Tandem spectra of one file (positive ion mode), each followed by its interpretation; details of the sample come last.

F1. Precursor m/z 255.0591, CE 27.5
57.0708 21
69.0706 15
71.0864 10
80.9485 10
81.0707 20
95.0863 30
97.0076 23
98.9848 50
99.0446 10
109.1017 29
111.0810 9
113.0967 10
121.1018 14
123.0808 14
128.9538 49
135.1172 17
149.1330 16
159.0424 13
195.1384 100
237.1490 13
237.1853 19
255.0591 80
Small ions: 99.0446 C5H7O2+. The spectrum may be mixed. Retention 9.2 min.

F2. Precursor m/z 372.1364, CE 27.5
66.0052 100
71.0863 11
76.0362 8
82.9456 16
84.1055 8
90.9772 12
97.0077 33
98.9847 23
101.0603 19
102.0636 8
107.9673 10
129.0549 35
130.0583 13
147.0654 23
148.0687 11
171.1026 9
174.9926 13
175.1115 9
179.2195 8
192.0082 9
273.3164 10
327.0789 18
Small ions: 147.0654 C6H11O4+, 129.0549 C6H9O3+, 101.0603 C5H9O2+. The spectrum may be mixed. Retention 9.2 min.

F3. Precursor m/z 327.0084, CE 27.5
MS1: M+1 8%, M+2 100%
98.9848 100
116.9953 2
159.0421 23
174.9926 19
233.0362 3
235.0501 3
Best ion formula, uncertain: C9H19Cl3O4P+. Retention 9.2 min.

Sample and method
Organism or sample type: Homo sapiens
Acquired on: Thermo Q Exactive Orbitrap
Strain: TERT-hWA
Time: day 12
Extract: ACN phase
Treatment: adipogenic differentiation cocktail
Material: Adipocyte spheroids
Method: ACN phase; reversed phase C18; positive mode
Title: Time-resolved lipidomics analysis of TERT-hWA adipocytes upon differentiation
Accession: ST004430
